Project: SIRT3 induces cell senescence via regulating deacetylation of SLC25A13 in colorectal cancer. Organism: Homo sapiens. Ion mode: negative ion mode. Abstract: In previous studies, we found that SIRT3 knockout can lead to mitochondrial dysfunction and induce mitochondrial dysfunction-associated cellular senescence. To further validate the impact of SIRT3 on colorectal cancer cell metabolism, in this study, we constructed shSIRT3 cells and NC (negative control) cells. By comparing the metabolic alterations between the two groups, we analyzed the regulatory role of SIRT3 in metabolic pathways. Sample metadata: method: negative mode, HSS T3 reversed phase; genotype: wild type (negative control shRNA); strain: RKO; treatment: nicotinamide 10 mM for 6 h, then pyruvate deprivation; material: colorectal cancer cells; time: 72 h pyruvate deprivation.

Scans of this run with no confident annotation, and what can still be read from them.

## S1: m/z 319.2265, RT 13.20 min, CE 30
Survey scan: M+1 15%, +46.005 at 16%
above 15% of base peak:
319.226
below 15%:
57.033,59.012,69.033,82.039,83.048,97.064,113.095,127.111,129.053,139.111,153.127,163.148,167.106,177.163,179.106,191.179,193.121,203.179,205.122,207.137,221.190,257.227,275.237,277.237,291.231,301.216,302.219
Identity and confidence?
Composition C20H31O3-; not identified further.

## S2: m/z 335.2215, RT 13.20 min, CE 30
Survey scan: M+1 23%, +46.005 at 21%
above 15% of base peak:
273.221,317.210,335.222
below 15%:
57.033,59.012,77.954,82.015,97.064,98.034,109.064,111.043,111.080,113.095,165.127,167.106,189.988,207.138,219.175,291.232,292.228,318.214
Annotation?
Ion C20H31O4-, likely [M-H]- of C20H32O4; structure open.
Assigned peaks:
- 165.127 = C11H17O-
- 167.106 = C10H15O2-
- 207.138 = C13H19O2-
- 273.221 = C19H29O- (loss of CH2O3)
- 317.210 = C20H29O3- (loss of H2O)
- 335.222 = C20H31O4- precursor
Ranked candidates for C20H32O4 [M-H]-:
- 14% PGB1, CCCCCC(O)C=CC1=C(CCCCCCC(=O)O)C(=O)CC1
- 86% not listed

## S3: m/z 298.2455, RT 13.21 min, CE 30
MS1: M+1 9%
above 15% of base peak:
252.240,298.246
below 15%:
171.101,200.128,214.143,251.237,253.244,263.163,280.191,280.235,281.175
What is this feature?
Composition C18H33O3-; not identified further. The selected precursor is its M+1 isotope peak.

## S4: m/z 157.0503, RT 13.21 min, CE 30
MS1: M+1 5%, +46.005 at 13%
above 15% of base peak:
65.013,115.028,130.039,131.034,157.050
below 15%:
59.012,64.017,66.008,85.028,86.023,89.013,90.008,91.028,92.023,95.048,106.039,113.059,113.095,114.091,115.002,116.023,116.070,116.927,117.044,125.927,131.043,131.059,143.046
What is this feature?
Best ion formula, uncertain: C7H9O4-. This spectrum alone may not be enough to confirm it.

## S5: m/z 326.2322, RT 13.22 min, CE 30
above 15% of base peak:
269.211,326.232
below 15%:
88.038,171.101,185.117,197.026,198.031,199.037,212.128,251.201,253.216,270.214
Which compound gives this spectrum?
Best ion formula, uncertain: C18H32NO4-. The spectrum may be mixed.
Assigned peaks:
- 171.101 = C9H15O3-
- 185.117 = C10H17O3-
- 212.128 = C11H18NO3-
- 253.216 = C16H29O2- (loss of C2H3NO2)
- 269.211 = C16H29O3- (loss of C2H3NO)
- 326.232 = C18H32NO4- precursor

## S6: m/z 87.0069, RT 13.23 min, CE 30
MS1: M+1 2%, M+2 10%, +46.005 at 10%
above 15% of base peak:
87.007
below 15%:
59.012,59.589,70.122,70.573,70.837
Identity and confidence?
Likely inorganic or metal-containing ion. A better scan would help confirm this.

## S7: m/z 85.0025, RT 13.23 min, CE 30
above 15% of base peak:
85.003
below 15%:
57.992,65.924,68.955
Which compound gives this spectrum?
Likely inorganic or metal-containing ion. A better scan would help confirm this.

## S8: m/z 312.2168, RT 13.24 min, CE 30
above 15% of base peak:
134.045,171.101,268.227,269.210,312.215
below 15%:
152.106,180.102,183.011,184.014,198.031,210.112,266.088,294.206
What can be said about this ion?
Best ion formula, uncertain: C17H30NO4-. The spectrum may be mixed.
Assigned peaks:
- 134.045 = C4H8NO4-
- 152.106 = C9H14NO-
- 171.101 = C9H15O3-
- 180.102 = C10H14NO2-
- 210.112 = C11H16NO3-
- 268.227 = C16H30NO2- (loss of CO2)
- 269.210 = C16H29O3- (loss of HNCO)
- 294.206 = C17H28NO3- (loss of H2O)
- 312.215 = C17H30NO4- precursor

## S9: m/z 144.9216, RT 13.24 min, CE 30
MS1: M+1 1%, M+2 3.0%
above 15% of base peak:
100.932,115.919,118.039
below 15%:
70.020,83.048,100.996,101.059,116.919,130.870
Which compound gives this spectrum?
Likely inorganic or metal-containing ion.

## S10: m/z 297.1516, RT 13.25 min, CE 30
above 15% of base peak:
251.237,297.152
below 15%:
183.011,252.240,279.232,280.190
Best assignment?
Ion C16H25O3S-, likely [M-H]- of C16H26O3S; structure open. The spectrum may be mixed.

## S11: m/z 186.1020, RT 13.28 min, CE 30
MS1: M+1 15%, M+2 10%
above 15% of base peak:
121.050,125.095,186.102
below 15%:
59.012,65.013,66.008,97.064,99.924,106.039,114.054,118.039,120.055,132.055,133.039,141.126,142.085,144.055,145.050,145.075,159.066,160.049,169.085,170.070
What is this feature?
Precursor loses C3H6 to 144.055.

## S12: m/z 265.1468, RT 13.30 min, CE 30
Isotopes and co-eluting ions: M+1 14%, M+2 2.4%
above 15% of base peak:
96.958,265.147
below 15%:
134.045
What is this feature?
[M-H]- of C12H26O4S; probably Dodecyl sulfate, CCCCCCCCCCCCOS(=O)(=O)O or a near isomer.

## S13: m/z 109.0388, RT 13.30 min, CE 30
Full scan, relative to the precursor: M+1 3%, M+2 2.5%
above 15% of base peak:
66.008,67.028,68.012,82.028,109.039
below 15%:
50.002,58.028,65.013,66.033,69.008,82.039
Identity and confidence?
Precursor loses HCN to 82.028, C2H2O to 67.028.

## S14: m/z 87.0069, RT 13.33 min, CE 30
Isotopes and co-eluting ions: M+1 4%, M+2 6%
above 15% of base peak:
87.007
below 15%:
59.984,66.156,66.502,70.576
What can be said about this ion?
Likely inorganic or metal-containing ion. A better scan would help confirm this.

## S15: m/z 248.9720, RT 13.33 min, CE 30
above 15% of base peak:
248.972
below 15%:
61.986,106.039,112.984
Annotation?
Likely inorganic or metal-containing ion. A better scan would help confirm this.

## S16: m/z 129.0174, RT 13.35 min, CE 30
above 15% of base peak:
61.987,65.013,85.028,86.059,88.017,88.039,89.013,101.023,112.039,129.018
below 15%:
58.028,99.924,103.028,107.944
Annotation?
Precursor loses CO to 101.023, CO2 to 85.028. The spectrum may be mixed.

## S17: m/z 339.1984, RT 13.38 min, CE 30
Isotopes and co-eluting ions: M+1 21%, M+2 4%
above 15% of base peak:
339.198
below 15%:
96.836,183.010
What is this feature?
Ion C19H31O3S-, likely [M-H]- of C19H32O3S; structure open. Likely class: Benzene and substituted derivatives. A better scan would help confirm this.
Assigned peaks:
- 183.010 = C8H7O3S-
- 339.198 = C19H31O3S- precursor
Ranked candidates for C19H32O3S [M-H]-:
- 9% 4-tridecylbenzenesulfonic acid, CCCCCCCCCCCCCc1ccc(S(=O)(=O)O)cc1
- 4% 4-tridecan-3-ylbenzenesulfonic acid, CCCCCCCCCCC(CC)c1ccc(S(=O)(=O)O)cc1
- 87% not listed

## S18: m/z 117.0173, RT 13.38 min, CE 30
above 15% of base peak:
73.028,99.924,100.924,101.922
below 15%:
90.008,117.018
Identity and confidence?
Likely inorganic or metal-containing ion. The spectrum may be mixed.

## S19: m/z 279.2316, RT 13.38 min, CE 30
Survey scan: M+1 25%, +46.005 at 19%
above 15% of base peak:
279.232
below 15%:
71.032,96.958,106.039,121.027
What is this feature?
Best ion formula, uncertain: C18H31O2-. Possibly formed in the source.
